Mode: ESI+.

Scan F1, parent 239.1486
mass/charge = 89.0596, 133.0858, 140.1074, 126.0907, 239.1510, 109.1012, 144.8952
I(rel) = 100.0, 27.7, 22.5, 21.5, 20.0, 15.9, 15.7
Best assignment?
[M+H]+ of C10H22O6, probably pentaethylene glycol, OCCOCCOCCOCCOCCO. Likely class: Organooxygen compounds. (p = 0.72). tR 705 s.
Chance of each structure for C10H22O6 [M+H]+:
- pentaethylene glycol, OCCOCCOCCOCCOCCO 0.72
- none of these 0.28
Assigned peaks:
- 89.0596 = C4H9O2+ loss of C6H14O4
- 109.1012 = C8H13+ loss of C2H10O6
- 133.0858 = C6H13O3+ loss of C4H10O3
- 239.1510 = precursor

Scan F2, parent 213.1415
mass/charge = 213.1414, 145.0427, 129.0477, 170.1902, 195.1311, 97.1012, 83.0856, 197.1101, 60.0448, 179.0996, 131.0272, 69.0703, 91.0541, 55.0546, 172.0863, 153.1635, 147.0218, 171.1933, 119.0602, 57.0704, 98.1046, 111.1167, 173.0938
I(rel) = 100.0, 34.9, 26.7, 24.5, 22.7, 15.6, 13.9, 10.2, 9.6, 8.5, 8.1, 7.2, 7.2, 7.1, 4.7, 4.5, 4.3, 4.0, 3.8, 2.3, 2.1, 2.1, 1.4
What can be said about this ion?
Mass differences fit H2O to 195.1311. Small ions: 153.1635 C11H21+, 111.1167 C8H15+, 97.1012 C7H13+, 83.0856 C6H11+, 69.0703 C5H9+, 55.0546 C4H7+. tR 707 s.

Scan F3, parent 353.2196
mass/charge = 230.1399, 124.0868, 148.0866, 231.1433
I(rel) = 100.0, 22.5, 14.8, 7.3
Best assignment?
Tentative composition C18H25N8+. Another ion of the same compound would help confirm this. (p = 0.69). tR 710 s.
Assigned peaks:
- 124.0868 = C6H10N3+
- 148.0866 = C8H10N3+
- 230.1399 = C12H16N5+ loss of C6H9N3

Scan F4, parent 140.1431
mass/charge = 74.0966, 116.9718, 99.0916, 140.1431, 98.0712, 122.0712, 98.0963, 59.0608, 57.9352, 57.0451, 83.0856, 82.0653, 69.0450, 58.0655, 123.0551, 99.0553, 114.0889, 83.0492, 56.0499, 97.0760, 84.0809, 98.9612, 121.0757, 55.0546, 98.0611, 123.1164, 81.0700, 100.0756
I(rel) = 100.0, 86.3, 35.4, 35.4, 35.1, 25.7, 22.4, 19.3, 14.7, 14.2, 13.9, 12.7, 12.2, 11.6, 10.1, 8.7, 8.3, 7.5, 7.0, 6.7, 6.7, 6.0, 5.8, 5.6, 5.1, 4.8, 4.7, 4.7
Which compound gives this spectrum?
Tentative composition C9H18N+. tR 706 s.

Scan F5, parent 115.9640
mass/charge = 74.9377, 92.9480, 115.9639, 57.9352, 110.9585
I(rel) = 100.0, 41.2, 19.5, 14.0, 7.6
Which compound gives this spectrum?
Reads as inorganic or metal-containing ion. (p = 0.80). tR 711 s.

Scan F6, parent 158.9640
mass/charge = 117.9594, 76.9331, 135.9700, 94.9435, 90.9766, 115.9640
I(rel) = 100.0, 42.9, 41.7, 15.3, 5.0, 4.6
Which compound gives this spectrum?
Reads as inorganic or metal-containing ion. (p = 0.80). tR 710 s.

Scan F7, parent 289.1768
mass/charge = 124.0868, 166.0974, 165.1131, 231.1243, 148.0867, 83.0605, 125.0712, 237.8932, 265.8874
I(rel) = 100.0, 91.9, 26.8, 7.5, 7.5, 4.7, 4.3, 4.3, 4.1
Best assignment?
Ion C14H21N6O+, likely [M+H]+ of C14H20N6O; structure open. This scan alone may not settle the call. (p = 0.88). tR 710 s.
Assigned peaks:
- 83.0605 = C4H7N2+
- 124.0868 = C6H10N3+ loss of C8H11N3O
- 125.0712 = C6H9N2O+ loss of C8H12N4
- 148.0867 = C8H10N3+ loss of C6H11N3O
- 165.1131 = C8H13N4+ loss of C6H8N2O
- 166.0974 = C8H12N3O+ loss of C6H9N3
- 231.1243 = C12H15N4O+ loss of C2H6N2

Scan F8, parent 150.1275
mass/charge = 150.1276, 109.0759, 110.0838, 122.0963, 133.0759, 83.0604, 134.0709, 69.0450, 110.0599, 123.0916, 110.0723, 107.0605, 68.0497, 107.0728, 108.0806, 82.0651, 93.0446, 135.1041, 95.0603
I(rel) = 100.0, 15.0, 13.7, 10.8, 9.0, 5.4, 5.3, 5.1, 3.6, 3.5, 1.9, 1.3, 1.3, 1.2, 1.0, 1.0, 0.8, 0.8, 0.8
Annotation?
The ion is C10H16N+. tR 706 s.

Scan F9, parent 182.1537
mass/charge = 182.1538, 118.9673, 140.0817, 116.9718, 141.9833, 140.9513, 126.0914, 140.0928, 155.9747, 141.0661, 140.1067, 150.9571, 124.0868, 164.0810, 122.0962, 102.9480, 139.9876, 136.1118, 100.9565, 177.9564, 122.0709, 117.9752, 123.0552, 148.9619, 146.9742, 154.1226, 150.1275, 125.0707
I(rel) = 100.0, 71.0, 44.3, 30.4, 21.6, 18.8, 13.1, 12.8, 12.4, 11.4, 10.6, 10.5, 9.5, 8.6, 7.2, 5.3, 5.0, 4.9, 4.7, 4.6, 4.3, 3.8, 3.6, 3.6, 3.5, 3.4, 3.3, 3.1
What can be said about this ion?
Tentative composition C11H20NO+. Another ion of the same compound would help confirm this. Some main peaks are unassigned, so the spectrum may be mixed. tR 705 s.

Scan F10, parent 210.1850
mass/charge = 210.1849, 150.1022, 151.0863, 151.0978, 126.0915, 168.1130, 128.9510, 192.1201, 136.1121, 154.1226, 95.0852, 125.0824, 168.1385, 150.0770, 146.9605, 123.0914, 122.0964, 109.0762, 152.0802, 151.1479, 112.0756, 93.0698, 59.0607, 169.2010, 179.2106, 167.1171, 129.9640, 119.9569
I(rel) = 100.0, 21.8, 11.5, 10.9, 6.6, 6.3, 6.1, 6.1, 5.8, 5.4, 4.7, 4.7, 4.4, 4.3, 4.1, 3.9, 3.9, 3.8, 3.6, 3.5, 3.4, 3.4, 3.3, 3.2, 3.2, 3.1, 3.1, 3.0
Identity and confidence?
Tentative composition C13H24NO+. This scan alone may not settle the call. tR 706 s.

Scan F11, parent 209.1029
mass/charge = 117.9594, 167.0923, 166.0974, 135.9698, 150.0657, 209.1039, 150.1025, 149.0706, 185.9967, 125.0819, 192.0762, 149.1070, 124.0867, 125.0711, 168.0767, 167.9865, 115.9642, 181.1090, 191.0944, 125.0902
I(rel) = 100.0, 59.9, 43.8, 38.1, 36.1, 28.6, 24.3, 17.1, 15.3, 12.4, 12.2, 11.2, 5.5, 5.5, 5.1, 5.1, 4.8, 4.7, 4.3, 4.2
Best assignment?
The ion is C9H13N4O2+. (p = 0.99). tR 704 s.
Chance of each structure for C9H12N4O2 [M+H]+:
- N-(2-acetamido-6-methylpyrimidin-4-yl)acetamide, CC(=O)Nc1cc(C)nc(NC(C)=O)n1 0.10
- none of these 0.90
Assigned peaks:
- 124.0867 = C6H10N3+ loss of C3H3NO2
- 125.0711 = C6H9N2O+ loss of C3H4N2O
- 125.0819 = C5H9N4+ loss of C4H4O2
- 149.0706 = C8H9N2O+ loss of CH4N2O
- 150.0657 = C7H8N3O+ loss of C2H5NO
- 150.1025 = C8H12N3+ loss of CHNO2
- 166.0974 = C8H12N3O+ loss of HNCO
- 167.0923 = C7H11N4O+ loss of C2H2O
- 168.0767 = C7H10N3O2+ loss of C2H3N
- 181.1090 = C8H13N4O+ loss of CO
- 192.0762 = C9H10N3O2+ loss of NH3
- 209.1039 = precursor

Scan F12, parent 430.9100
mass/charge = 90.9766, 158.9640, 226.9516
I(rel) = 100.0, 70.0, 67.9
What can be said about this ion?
Reads as inorganic or metal-containing ion. (p = 0.80). tR 709 s.

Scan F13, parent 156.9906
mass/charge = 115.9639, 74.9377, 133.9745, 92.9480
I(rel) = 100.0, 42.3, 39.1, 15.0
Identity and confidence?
Reads as inorganic or metal-containing ion. (p = 0.80). tR 711 s.

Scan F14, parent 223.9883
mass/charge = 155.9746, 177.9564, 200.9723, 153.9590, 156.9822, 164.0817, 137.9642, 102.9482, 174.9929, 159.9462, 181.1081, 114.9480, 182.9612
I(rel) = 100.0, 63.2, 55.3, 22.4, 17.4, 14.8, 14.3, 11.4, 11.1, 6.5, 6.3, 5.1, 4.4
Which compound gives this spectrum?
Reads as inorganic or metal-containing ion. (p = 0.80). tR 704 s.

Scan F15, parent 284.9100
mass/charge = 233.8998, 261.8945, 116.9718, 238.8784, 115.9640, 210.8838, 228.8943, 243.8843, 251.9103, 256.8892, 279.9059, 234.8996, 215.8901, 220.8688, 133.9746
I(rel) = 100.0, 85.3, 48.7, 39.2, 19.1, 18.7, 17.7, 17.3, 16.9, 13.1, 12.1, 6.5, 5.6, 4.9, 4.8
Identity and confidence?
Reads as inorganic or metal-containing ion. (p = 0.80). tR 711 s.

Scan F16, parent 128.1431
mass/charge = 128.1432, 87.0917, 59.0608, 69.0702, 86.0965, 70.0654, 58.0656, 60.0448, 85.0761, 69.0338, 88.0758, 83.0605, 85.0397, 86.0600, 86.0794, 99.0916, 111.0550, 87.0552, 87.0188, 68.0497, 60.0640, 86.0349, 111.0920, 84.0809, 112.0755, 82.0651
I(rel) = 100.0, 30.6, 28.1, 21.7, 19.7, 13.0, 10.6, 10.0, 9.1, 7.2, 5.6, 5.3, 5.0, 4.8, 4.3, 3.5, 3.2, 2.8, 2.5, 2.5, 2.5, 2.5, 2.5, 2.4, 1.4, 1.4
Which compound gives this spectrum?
Ion C8H18N+, likely [M+H]+ of C8H17N; structure open. tR 706 s.

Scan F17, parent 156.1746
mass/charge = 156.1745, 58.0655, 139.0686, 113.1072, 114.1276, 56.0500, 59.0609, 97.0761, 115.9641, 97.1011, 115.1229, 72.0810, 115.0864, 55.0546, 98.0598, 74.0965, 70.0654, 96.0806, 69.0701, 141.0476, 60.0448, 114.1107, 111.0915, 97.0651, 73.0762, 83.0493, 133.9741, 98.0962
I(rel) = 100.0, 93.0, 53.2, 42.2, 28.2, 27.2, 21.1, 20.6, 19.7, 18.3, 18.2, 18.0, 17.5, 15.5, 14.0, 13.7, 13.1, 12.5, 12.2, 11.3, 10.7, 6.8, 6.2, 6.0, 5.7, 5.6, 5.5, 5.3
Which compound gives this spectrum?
The ion is C10H22N+. tR 707 s.

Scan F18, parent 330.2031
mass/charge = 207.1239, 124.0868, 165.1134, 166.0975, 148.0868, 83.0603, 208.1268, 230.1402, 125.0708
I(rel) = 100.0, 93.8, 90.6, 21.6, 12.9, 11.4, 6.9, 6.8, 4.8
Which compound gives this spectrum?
Small ions: 166.0975 C8H12N3O+, 165.1134 C8H13N4+, 124.0868 C6H10N3+, 83.0603 C4H7N2+. tR 709 s.

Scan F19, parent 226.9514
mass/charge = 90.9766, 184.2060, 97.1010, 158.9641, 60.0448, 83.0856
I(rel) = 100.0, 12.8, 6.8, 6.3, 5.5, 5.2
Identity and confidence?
Reads as salt cluster ion (C3HO4F3Na3+). (p = 0.97). tR 709 s.

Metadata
Species: Homo sapiens
Acquired on: Q Exactive
Sample metadata: sampling clock time: 5:20; clinical group: sleep deprivation; time: Visit2; method: C18 positive mode Q Exactive; extract: methanol-water (4:1); material: blood plasma
Dataset: ONR Primary - Human-Plasma
Keywords: GNPS, metabolomics, sleep, humans
Accession: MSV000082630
